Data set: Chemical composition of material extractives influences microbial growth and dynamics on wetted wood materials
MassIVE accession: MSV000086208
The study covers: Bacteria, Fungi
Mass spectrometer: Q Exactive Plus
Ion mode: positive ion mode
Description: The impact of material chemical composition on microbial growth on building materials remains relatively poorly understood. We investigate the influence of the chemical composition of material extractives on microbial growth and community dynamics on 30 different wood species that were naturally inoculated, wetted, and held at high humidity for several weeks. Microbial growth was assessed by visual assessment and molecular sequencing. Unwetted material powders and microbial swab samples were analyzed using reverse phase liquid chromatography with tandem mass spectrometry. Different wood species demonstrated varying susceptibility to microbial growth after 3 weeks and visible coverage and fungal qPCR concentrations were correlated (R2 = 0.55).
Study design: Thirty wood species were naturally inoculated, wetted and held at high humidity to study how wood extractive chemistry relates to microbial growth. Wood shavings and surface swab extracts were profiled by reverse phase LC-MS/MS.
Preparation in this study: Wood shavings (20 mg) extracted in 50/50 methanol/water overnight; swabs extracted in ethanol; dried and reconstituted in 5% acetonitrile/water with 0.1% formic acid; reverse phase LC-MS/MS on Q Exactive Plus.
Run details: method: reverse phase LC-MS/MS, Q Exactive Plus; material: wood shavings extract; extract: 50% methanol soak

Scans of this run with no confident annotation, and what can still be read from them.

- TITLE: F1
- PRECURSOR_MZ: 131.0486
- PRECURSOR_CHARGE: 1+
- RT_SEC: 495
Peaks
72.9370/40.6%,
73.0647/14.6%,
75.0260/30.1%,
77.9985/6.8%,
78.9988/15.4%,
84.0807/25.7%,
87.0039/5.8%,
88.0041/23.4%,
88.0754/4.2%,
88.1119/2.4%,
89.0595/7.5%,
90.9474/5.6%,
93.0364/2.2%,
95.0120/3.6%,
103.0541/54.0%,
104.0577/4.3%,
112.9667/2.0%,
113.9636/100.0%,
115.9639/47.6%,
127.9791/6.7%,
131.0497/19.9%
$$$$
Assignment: Precursor loses CO to 103.0541. Low-mass fragments fit 103.0541 C8H7+, 84.0807 C5H10N+. Possible markers: 84.0807 (lysine or pipecolate immonium).

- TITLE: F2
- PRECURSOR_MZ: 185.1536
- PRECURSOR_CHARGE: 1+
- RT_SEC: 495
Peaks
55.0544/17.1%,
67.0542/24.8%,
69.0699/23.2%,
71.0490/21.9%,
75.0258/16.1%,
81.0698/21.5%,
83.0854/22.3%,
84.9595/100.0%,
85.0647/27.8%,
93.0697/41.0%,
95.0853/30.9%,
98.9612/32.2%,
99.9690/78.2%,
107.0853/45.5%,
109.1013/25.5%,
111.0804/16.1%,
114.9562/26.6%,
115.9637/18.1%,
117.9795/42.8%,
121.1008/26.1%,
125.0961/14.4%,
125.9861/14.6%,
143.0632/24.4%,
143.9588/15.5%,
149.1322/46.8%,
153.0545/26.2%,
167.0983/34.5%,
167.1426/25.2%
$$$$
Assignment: Likely formula C11H20O2 ([M+H]+, ion C11H21O2+).

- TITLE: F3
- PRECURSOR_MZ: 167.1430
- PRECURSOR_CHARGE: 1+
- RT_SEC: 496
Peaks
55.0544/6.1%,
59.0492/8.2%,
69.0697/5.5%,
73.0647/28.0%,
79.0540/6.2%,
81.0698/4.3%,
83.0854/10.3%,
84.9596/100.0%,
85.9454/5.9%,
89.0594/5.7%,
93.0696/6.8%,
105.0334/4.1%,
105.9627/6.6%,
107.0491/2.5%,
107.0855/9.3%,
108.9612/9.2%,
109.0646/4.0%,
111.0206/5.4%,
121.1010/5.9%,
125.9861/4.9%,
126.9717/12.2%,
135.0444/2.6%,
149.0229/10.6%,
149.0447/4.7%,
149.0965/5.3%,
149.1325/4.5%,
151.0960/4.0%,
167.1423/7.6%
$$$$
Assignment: Likely formula C11H18O ([M+H]+, ion C11H19O+). Much of the strong signal is not assigned to this ion.

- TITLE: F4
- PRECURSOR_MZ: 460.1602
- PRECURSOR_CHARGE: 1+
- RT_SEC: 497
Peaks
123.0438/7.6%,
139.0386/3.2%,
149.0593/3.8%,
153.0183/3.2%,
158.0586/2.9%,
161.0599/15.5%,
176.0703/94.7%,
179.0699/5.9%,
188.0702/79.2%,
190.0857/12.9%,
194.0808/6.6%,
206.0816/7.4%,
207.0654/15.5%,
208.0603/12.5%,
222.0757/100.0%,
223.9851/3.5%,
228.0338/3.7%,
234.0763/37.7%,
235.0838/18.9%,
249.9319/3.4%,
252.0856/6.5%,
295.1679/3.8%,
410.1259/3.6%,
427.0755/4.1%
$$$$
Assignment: Best ion formula, uncertain: C23H26NO9+.
Annotated peaks: 123.0438 = C7H7O2+; 161.0599 = C10H9O2+; 176.0703 = C10H10NO2+; 179.0699 = C10H11O3+; 188.0702 = C11H10NO2+; 190.0857 = C11H12NO2+; 194.0808 = C10H12NO3+; 206.0816 = C11H12NO3+; 207.0654 = C11H11O4+; 208.0603 = C10H10NO4+; 222.0757 = C11H12NO4+; 234.0763 = C12H12NO4+; 235.0838 = C12H13NO4+•; 252.0856 = C12H14NO5+

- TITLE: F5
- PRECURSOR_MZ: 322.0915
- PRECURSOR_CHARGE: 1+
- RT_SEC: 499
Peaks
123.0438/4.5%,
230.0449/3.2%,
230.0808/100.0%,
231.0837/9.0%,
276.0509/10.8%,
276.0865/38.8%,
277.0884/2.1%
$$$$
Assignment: [M+H]+ of C15H15NO7, probably Salfredin A4, CC(C(=O)O)C1Cc2c(cc3c(c2O)CN(CC(=O)O)C3=O)O1.
Structure candidates for C15H15NO7 [M+H]+, most likely first: Salfredin A4, CC(C(=O)O)C1Cc2c(cc3c(c2O)CN(CC(=O)O)C3=O)O1: 0.70; other: 0.30
Annotated peaks: 123.0438 = C7H7O2+; 230.0808 = C13H12NO3+ (C2H4O4 lost); 276.0509 = C13H10NO6+ (C2H6O lost); 276.0865 = C14H14NO5+ (CH2O2 lost)

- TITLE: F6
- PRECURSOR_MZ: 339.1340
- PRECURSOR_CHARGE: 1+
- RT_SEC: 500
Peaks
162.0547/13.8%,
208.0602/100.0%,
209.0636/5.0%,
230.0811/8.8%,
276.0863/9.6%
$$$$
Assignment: Best ion formula, uncertain: C19H19N2O4+.
Annotated peaks: 162.0547 = C9H8NO2+; 208.0602 = C10H10NO4+; 230.0811 = C13H12NO3+

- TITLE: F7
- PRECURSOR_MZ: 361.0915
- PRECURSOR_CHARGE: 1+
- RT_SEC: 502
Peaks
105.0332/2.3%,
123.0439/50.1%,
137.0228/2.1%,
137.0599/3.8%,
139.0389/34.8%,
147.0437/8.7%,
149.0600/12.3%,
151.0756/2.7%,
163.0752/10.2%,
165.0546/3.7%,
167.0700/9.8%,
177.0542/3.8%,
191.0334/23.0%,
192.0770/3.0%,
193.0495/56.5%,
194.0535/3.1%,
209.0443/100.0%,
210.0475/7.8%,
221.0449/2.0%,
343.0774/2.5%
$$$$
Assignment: Likely formula C18H16O8 ([M+H]+, ion C18H17O8+).
Annotated peaks: 123.0439 = C7H7O2+; 139.0389 = C7H7O3+; 147.0437 = C9H7O2+; 149.0600 = C9H9O2+; 163.0752 = C10H11O2+; 167.0700 = C9H11O3+; 191.0334 = C10H7O4+; 193.0495 = C10H9O4+; 209.0443 = C10H9O5+

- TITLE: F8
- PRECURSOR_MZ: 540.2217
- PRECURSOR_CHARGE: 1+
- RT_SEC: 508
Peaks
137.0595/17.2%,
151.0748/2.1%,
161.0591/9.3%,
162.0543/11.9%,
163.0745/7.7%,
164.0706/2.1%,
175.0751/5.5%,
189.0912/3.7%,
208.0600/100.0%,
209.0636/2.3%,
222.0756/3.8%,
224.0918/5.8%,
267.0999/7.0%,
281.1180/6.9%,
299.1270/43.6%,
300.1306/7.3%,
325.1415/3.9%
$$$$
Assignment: Ranked ion formulas (unconfirmed): C29H34NO9+ (93% of fragment height).

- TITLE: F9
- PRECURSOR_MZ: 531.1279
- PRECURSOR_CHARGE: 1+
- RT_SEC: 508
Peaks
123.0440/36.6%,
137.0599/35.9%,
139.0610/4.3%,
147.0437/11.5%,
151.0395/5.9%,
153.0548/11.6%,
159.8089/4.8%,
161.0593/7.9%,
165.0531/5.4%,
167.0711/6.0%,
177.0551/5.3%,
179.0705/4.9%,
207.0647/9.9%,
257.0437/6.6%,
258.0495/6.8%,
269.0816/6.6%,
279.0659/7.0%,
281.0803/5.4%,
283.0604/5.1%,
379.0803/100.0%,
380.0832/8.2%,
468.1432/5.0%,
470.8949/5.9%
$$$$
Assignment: Likely formula C29H22O10 ([M+H]+, ion C29H23O10+).
Structure candidates for C29H22O10 [M+H]+, most likely first: Oc1cc(O)cc(-c2c(-c3ccc(O)cc3O)oc3c4c(cc(O)c23)OC(c2ccc(O)c(O)c2)C(O)C4)c1 (in silico): 0.05; O=C1c2c(cc(O)c3c2OC(c2ccc(O)cc2)C3c2cc(O)cc(O)c2)OC(c2ccc(O)c(O)c2)C1O: 0.04; Oc1cc(O)cc(-c2c(-c3ccc(O)c(O)c3)oc3c4c(cc(O)c23)OC(c2ccc(O)c(O)c2)C(O)C4)c1 (in silico): 0.04; other: 0.87
Annotated peaks: 123.0440 = C7H7O2+; 137.0599 = C8H9O2+; 147.0437 = C9H7O2+; 151.0395 = C8H7O3+; 153.0548 = C8H9O3+; 161.0593 = C10H9O2+; 177.0551 = C10H9O3+; 179.0705 = C10H11O3+; 207.0647 = C11H11O4+; 257.0437 = C14H9O5+; 269.0816 = C16H13O4+; 279.0659 = C17H11O4+; 281.0803 = C17H13O4+; 283.0604 = C16H11O5+; 379.0803 = C21H15O7+

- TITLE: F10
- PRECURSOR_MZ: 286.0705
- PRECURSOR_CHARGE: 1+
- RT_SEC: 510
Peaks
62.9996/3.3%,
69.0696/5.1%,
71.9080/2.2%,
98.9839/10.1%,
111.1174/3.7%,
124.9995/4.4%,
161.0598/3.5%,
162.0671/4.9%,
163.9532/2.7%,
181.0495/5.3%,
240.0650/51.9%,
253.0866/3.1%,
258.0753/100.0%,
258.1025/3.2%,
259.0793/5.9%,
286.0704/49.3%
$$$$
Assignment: Likely formula C15H11NO5 ([M+H]+, ion C15H12NO5+).
Annotated peaks: 181.0495 = C9H9O4+; 240.0650 = C14H10NO3+ (CH2O2 lost); 258.0753 = C14H12NO4+ (CO lost); 286.0704 = C15H12NO5+ (precursor)

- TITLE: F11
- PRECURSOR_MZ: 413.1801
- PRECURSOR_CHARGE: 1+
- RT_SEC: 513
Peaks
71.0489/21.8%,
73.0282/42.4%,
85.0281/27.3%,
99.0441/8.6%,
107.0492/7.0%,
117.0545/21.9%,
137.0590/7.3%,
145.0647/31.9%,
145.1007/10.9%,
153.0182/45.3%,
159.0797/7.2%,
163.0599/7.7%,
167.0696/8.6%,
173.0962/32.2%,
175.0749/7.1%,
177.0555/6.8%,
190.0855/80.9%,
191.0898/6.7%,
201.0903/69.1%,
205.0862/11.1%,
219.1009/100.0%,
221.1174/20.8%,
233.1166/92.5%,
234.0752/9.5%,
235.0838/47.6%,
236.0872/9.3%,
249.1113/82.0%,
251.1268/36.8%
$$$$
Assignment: Best ion formula, uncertain: C20H29O9+.
Annotated peaks: 71.0489 = C4H7O+; 73.0282 = C3H5O2+; 85.0281 = C4H5O2+; 99.0441 = C5H7O2+; 107.0492 = C7H7O+; 117.0545 = C5H9O3+; 137.0590 = C8H9O2+; 145.0647 = C10H9O+; 145.1007 = C11H13+; 153.0182 = C7H5O4+; 159.0797 = C11H11O+; 163.0599 = C6H11O5+; 167.0696 = C9H11O3+; 173.0962 = C12H13O+; 175.0749 = C11H11O2+; 201.0903 = C13H13O2+; 205.0862 = C12H13O3+; 219.1009 = C13H15O3+; 221.1174 = C13H17O3+; 233.1166 = C14H17O3+; 249.1113 = C14H17O4+; 251.1268 = C14H19O4+

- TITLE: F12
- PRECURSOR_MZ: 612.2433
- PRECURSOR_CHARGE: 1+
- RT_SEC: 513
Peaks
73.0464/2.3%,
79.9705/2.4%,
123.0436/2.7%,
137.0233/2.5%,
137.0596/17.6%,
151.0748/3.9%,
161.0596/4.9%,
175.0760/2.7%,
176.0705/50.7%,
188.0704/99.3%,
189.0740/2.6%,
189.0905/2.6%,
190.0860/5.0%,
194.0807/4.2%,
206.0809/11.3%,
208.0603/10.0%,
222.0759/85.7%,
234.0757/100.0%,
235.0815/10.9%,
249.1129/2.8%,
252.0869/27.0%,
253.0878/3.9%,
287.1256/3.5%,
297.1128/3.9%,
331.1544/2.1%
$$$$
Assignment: Best ion formula, uncertain: C30H39NNaO11+. Another ion of the same compound would help confirm this.
Annotated peaks: 137.0596 = C8H9O2+; 161.0596 = C10H9O2+; 176.0705 = C10H10NO2+; 188.0704 = C11H10NO2+; 190.0860 = C11H12NO2+; 194.0807 = C10H12NO3+; 206.0809 = C11H12NO3+; 208.0603 = C10H10NO4+; 222.0759 = C11H12NO4+; 234.0757 = C12H12NO4+; 252.0869 = C12H14NO5+

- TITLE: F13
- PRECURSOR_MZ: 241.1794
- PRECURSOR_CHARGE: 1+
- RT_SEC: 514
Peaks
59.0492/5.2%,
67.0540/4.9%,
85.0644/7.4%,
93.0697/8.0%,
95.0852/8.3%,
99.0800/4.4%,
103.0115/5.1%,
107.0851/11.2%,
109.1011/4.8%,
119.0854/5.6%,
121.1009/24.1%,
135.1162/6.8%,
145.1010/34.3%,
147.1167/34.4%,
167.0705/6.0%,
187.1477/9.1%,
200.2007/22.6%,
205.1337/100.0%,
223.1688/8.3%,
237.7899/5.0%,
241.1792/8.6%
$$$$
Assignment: Best ion formula, uncertain: C14H25O3+. Much of the strong signal is not assigned to this ion.

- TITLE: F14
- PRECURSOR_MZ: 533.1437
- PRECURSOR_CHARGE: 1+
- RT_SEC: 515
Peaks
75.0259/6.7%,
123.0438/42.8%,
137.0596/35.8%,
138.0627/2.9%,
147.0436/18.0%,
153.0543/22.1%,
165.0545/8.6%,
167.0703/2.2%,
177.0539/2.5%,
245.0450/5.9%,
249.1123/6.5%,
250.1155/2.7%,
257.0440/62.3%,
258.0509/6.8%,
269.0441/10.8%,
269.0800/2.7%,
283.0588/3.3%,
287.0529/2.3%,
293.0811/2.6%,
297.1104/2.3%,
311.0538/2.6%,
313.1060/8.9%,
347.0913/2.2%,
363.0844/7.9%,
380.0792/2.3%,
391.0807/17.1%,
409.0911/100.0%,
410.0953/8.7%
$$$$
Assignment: Best ion formula, uncertain: C29H25O10+.
Annotated peaks: 123.0438 = C7H7O2+; 137.0596 = C8H9O2+; 147.0436 = C9H7O2+; 153.0543 = C8H9O3+; 165.0545 = C9H9O3+; 245.0450 = C13H9O5+; 249.1123 = C14H17O4+; 257.0440 = C14H9O5+; 269.0441 = C15H9O5+; 313.1060 = C18H17O5+; 363.0844 = C21H15O6+; 391.0807 = C22H15O7+; 409.0911 = C22H17O8+

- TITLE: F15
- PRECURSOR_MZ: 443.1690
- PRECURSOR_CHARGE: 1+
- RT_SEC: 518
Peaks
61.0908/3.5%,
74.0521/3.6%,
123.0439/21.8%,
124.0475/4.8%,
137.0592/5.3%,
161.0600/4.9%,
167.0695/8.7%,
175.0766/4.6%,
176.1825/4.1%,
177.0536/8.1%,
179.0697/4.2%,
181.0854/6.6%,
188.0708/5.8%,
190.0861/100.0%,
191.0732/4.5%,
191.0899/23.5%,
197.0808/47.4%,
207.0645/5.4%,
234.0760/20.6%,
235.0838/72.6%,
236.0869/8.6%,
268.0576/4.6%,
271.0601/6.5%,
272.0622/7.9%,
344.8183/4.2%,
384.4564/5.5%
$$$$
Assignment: Best ion formula, uncertain: C22H28NaO8+. This scan alone may not settle the call. Much of the strong signal is not assigned to this ion.

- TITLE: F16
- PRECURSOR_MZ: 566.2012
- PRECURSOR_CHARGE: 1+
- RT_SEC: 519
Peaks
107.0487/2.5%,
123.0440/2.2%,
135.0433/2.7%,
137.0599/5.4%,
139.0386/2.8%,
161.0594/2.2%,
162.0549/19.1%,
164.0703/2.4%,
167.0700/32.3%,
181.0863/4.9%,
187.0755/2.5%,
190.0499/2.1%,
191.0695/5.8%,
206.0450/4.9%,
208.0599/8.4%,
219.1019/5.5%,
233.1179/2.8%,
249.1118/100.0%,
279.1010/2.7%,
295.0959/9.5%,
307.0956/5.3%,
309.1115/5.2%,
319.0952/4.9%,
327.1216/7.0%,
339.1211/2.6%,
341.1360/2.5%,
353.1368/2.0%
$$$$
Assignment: Ranked ion formulas (unconfirmed): C30H32NO10+ (100% of fragment height).

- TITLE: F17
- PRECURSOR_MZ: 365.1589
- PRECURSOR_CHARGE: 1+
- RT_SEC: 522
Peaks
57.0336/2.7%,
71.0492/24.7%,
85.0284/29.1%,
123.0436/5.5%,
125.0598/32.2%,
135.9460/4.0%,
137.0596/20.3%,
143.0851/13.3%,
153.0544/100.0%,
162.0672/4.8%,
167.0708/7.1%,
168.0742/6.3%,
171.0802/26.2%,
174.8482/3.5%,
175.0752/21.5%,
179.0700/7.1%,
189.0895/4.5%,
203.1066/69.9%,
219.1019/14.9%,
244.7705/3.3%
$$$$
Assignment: Best ion formula, uncertain: C19H25O7+.
Annotated peaks: 71.0492 = C4H7O+; 85.0284 = C4H5O2+; 123.0436 = C7H7O2+; 125.0598 = C7H9O2+; 137.0596 = C8H9O2+; 143.0851 = C11H11+; 153.0544 = C8H9O3+; 167.0708 = C9H11O3+; 171.0802 = C12H11O+; 175.0752 = C11H11O2+; 179.0700 = C10H11O3+; 203.1066 = C13H15O2+; 219.1019 = C13H15O3+

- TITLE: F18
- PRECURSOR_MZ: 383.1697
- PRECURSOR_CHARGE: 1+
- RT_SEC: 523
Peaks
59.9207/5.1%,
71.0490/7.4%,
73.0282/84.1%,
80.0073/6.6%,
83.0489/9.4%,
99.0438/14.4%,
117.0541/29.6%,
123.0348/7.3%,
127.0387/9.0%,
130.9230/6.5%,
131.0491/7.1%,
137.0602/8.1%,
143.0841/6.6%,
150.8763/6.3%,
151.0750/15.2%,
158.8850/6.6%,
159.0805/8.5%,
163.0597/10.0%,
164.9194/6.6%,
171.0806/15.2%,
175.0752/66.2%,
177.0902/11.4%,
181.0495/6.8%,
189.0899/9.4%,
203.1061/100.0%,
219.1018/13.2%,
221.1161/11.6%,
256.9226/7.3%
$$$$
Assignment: Likely formula C19H26O8 ([M+H]+, ion C19H27O8+).
Annotated peaks: 71.0490 = C4H7O+; 73.0282 = C3H5O2+; 83.0489 = C5H7O+; 99.0438 = C5H7O2+; 117.0541 = C5H9O3+; 127.0387 = C6H7O3+; 131.0491 = C9H7O+; 137.0602 = C8H9O2+; 151.0750 = C9H11O2+; 159.0805 = C11H11O+; 163.0597 = C6H11O5+; 171.0806 = C12H11O+; 175.0752 = C11H11O2+; 177.0902 = C11H13O2+; 181.0495 = C9H9O4+; 189.0899 = C12H13O2+; 203.1061 = C13H15O2+; 219.1018 = C13H15O3+; 221.1161 = C13H17O3+

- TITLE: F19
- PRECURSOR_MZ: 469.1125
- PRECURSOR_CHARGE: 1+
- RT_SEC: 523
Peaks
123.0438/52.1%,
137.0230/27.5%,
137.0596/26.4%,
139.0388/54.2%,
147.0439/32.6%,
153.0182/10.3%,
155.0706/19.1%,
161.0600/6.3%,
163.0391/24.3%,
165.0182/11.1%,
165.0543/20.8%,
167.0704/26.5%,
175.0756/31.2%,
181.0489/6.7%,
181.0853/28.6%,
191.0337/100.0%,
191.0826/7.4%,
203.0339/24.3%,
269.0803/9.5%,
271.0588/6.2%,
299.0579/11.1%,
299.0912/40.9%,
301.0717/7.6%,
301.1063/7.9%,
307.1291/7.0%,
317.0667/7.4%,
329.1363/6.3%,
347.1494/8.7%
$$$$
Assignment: Tentatively O=C1CC(c2ccc(O)c(O)c2)c2c(O)cc3c(c2O1)CC(O)C(c1cc(O)c(O)c(O)c1)O3 or a related isomer (C24H20O10, [M+H]+). Likely class: Flavonoids.
Annotated peaks: 123.0438 = C7H7O2+; 137.0230 = C7H5O3+; 137.0596 = C8H9O2+; 139.0388 = C7H7O3+; 147.0439 = C9H7O2+; 153.0182 = C7H5O4+; 155.0706 = C8H11O3+; 161.0600 = C10H9O2+; 163.0391 = C9H7O3+; 165.0182 = C8H5O4+; 165.0543 = C9H9O3+; 167.0704 = C9H11O3+; 175.0756 = C11H11O2+; 181.0489 = C9H9O4+; 181.0853 = C10H13O3+; 191.0337 = C10H7O4+; 203.0339 = C11H7O4+; 269.0803 = C16H13O4+; 271.0588 = C15H11O5+; 299.0912 = C17H15O5+; 301.0717 = C16H13O6+; 301.1063 = C17H17O5+; 317.0667 = C16H13O7+
